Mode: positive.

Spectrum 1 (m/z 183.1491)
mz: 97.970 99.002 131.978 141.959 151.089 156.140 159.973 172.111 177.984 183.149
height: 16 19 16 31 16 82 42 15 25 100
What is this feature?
Composition C10H19N2O+; not identified further. This scan alone may not settle the call. Some main peaks are unassigned, so the spectrum may be mixed. RT 6.1 min.

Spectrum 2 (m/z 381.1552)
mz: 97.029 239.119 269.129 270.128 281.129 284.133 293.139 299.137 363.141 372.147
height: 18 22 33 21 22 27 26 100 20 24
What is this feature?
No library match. Formula: undetermined. Fragments with one fitting formula: 97.029 C5H5O2+. RT 6.1 min.

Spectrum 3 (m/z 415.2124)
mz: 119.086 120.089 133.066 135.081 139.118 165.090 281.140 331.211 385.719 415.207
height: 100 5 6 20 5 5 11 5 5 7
ion: [C9H11+] - - [C9H11O+] - - [C15H21O5+] - - -
Identity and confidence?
Ion C24H31O6+, likely [M+H]+ of C24H30O6; structure open. RT 6.2 min.

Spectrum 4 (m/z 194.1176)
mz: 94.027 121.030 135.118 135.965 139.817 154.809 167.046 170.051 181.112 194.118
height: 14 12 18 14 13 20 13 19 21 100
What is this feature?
Tentative composition C11H16NO2+. RT 6.4 min.

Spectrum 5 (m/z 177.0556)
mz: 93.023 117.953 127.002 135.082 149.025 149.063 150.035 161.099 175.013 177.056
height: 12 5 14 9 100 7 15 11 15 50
ion: - - - - [C8H5O3+ (C2H4 lost)] - - - - [precursor]
Which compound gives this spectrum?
Composition C10H9O3+; not identified further. This scan alone may not settle the call. RT 6.4 min.
Possible structures for C10H10O4 [M+H-H2O]+ (probability): Monoethyl phthalate, CCOC(=O)c1ccccc1C(=O)O 0.32; none of these 0.68

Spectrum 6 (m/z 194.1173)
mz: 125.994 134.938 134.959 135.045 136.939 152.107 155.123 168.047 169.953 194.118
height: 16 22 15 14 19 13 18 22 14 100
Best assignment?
Tentative composition C11H16NO2+. This scan alone may not settle the call. RT 6.4 min.

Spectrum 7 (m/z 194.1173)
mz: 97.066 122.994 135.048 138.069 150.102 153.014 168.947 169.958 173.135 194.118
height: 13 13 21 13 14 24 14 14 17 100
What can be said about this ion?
Composition C11H16NO2+; not identified further. This scan alone may not settle the call. RT 6.6 min.

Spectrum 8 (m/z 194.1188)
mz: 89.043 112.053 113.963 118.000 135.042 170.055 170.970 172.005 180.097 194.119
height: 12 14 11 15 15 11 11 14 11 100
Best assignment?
Tentative composition C11H16NO2+. This scan alone may not settle the call. RT 6.6 min.

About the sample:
Mass spectrometer: maXis 4G
Run type: blank
Project: Nobel twin study blood plasma
